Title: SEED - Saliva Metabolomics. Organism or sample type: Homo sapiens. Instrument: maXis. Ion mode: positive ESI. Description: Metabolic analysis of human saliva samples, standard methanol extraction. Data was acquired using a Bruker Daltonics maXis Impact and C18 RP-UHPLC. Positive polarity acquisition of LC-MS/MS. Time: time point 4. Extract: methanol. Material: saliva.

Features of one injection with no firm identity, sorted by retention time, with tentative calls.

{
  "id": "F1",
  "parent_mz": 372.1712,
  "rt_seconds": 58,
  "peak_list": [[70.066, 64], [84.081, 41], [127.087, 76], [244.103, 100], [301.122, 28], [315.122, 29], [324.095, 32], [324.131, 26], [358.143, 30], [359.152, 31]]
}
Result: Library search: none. No formula scored well. Small ions: 84.081 C5H10N+, 70.066 C4H8N+. Possible markers: 84.081 (lysine or pipecolate immonium), 70.066 (proline immonium).

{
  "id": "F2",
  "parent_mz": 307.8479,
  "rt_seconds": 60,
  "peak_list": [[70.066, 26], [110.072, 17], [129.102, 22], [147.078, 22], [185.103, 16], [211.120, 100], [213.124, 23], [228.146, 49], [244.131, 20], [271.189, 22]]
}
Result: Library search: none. No formula scored well. Small ions: 70.066 C4H8N+. Possible markers: 70.066 (proline immonium).

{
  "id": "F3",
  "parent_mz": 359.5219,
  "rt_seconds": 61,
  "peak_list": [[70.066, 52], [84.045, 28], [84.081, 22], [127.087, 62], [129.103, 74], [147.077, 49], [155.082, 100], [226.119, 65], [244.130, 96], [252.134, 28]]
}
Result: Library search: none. No formula scored well. Small ions: 84.081 C5H10N+, 84.045 C4H6NO+, 70.066 C4H8N+. Possible markers: 84.081 (lysine or pipecolate immonium), 84.045 (glutamate or glutamine fragment), 70.066 (proline immonium).

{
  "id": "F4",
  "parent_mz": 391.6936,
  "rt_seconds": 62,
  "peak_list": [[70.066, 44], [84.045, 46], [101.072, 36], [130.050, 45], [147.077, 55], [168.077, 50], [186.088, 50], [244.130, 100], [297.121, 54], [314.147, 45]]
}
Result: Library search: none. No formula scored well. Small ions: 130.050 C5H8NO3+, 101.072 C4H9N2O+, 84.045 C4H6NO+, 70.066 C4H8N+. Possible markers: 84.045 (glutamate or glutamine fragment), 70.066 (proline immonium).

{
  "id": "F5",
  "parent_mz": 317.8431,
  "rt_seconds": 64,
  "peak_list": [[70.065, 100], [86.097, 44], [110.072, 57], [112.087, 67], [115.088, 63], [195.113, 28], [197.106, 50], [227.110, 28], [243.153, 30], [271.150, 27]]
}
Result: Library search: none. No formula scored well. Small ions: 115.088 C5H11N2O+, 86.097 C5H12N+, 70.065 C4H8N+. Possible markers: 86.097 (leucine or isoleucine immonium), 70.065 (proline immonium).

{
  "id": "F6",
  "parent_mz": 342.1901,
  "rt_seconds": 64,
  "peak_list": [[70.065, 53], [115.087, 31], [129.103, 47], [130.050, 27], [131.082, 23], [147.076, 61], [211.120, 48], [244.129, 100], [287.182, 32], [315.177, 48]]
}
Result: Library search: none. No formula scored well. Small ions: 147.076 C5H11N2O3+, 130.050 C5H8NO3+, 115.087 C5H11N2O+, 70.065 C4H8N+. Possible markers: 70.065 (proline immonium).

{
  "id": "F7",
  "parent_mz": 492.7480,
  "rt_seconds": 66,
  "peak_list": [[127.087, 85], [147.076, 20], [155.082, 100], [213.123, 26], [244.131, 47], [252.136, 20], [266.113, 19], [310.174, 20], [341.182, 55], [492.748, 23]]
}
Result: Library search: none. No formula scored well. Small ions: 147.076 C5H11N2O3+.

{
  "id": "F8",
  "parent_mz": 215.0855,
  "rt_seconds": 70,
  "peak_list": [[82.054, 5], [83.048, 3], [91.054, 4], [101.061, 10, "C5H9O2+"], [110.073, 15], [115.033, 100, "C4H7N2S+"], [119.050, 4], [136.077, 7, "C8H10NO+ (CH5NOS lost)"], [197.075, 9, "C9H13N2OS+ (H2O lost)"], [215.085, 32, "precursor"]]
}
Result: Ion C9H15N2O2S+, likely [M+H]+ of C9H14N2O2S; structure open.
Possible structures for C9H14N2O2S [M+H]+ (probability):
4-[(4-methyl-1,3-thiazol-2-yl)amino]pentanoic acid, Cc1csc(NC(C)CCC(=O)O)n1 0.17
other 0.83

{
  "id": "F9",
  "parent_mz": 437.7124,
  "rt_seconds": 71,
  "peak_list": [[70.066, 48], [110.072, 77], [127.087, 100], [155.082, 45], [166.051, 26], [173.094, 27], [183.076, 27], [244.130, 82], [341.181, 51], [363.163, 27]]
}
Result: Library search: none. No formula scored well. Small ions: 70.066 C4H8N+. Possible markers: 70.066 (proline immonium).

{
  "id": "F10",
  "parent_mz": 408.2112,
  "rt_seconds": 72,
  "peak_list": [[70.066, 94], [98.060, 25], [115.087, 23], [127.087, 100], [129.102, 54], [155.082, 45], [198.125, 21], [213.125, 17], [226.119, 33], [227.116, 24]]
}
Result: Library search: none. Formula candidates: C20H30N3O6+ 0.15. Small ions: 115.087 C5H11N2O+, 70.066 C4H8N+. Possible markers: 70.066 (proline immonium).

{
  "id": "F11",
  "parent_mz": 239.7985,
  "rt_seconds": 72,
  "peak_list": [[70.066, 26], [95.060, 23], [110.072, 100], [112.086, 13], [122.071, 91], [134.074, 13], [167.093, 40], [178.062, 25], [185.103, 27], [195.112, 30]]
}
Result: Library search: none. No formula scored well.

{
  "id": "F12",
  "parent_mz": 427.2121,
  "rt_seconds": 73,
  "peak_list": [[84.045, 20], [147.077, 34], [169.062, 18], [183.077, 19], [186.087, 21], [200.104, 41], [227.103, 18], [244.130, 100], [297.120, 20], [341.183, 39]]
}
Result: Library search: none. No formula scored well. Small ions: 84.045 C4H6NO+. Possible markers: 84.045 (glutamate or glutamine fragment).

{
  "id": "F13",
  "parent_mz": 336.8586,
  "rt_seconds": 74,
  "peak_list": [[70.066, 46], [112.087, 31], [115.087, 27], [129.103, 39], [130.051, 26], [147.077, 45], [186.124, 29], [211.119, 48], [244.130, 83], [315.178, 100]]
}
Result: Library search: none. No formula scored well. Small ions: 130.051 C5H8NO3+, 115.087 C5H11N2O+, 70.066 C4H8N+. Possible markers: 70.066 (proline immonium).

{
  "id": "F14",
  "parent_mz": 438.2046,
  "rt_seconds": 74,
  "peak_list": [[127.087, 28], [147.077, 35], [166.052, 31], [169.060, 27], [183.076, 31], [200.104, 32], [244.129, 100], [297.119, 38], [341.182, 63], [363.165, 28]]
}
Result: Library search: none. Formula candidates: C21H32N3O5S+ 0.09.

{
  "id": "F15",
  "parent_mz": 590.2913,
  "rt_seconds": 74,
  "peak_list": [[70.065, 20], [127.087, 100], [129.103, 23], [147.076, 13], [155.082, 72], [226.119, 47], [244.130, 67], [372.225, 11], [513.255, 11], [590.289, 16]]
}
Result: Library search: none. No formula scored well. Small ions: 147.076 C5H11N2O3+, 70.065 C4H8N+. Possible markers: 70.065 (proline immonium).

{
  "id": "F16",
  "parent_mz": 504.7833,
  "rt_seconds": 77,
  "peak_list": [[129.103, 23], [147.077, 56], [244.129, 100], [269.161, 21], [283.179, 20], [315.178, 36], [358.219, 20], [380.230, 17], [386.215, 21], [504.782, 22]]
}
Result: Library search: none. No formula scored well.

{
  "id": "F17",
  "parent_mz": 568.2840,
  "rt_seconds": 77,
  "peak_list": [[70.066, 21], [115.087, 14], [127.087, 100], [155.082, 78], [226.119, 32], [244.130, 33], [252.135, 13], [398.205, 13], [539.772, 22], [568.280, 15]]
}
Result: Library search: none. No formula scored well. Small ions: 115.087 C5H11N2O+, 70.066 C4H8N+. Possible markers: 70.066 (proline immonium).

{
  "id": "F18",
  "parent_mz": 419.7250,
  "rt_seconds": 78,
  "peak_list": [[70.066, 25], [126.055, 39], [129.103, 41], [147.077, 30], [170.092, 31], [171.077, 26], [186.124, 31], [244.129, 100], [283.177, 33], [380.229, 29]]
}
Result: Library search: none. No formula scored well. Small ions: 70.066 C4H8N+. Possible markers: 70.066 (proline immonium).

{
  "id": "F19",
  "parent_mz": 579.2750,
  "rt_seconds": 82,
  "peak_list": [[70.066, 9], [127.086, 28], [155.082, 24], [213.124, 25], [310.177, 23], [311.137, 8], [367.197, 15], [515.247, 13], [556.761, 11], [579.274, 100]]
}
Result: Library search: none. No formula scored well. Small ions: 70.066 C4H8N+. Possible markers: 70.066 (proline immonium).

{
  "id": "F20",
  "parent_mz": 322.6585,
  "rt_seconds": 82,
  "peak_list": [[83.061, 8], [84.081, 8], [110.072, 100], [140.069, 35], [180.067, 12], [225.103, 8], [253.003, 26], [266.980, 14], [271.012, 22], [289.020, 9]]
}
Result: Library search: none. No formula scored well. Small ions: 84.081 C5H10N+, 83.061 C4H7N2+.

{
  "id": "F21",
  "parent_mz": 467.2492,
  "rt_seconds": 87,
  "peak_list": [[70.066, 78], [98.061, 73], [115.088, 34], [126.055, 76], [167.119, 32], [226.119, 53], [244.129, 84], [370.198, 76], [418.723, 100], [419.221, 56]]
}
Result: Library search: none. No formula scored well. Small ions: 167.119 C9H15N2O+, 70.066 C4H8N+. Possible markers: 70.066 (proline immonium).

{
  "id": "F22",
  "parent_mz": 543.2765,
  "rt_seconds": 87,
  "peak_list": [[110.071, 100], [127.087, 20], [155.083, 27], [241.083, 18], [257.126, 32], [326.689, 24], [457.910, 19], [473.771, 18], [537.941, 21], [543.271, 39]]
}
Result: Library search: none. No formula scored well.

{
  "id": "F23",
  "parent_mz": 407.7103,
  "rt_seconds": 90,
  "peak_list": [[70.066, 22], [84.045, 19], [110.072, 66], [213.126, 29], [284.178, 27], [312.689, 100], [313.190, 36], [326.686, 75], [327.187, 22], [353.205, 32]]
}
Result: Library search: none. No formula scored well. Small ions: 84.045 C4H6NO+, 70.066 C4H8N+. Possible markers: 84.045 (glutamate or glutamine fragment), 70.066 (proline immonium).

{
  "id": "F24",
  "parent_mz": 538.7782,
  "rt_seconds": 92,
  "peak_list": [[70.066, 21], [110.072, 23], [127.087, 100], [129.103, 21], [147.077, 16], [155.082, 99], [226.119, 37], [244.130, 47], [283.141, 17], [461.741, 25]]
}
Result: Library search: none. No formula scored well. Small ions: 70.066 C4H8N+. Possible markers: 70.066 (proline immonium).

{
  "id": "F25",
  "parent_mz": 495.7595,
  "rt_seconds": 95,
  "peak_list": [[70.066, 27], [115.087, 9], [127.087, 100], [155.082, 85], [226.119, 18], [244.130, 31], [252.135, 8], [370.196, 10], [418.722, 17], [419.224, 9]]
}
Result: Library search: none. No formula scored well. Small ions: 115.087 C5H11N2O+, 70.066 C4H8N+. Possible markers: 70.066 (proline immonium).

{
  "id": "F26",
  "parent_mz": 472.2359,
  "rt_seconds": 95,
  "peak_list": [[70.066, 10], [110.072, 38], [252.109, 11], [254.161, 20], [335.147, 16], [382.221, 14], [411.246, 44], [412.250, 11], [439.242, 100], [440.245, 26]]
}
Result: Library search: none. Formula candidates: C23H38NO7S+ 0.31. Small ions: 70.066 C4H8N+.

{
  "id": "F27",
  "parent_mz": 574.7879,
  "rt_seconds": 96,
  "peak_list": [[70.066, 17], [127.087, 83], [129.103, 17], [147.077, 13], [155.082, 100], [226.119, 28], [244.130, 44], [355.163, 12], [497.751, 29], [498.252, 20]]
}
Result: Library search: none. No formula scored well. Small ions: 70.066 C4H8N+. Possible markers: 70.066 (proline immonium).

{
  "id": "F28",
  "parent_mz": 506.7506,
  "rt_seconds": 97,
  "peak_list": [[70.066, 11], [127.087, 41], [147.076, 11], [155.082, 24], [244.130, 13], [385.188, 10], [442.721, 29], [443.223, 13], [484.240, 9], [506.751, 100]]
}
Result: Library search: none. No formula scored well. Small ions: 147.076 C5H11N2O3+, 70.066 C4H8N+. Possible markers: 70.066 (proline immonium).

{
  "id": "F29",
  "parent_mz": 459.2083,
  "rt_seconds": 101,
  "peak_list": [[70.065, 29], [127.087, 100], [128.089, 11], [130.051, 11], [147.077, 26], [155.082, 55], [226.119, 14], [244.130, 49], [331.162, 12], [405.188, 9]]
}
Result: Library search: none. No formula scored well. Small ions: 130.051 C5H8NO3+, 70.065 C4H8N+. Possible markers: 70.065 (proline immonium).

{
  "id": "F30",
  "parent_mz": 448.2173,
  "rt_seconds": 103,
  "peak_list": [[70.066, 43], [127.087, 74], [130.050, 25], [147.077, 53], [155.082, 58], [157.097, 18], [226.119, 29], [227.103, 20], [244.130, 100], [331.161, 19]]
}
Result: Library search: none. No formula scored well. Small ions: 130.050 C5H8NO3+, 70.066 C4H8N+. Possible markers: 70.066 (proline immonium).
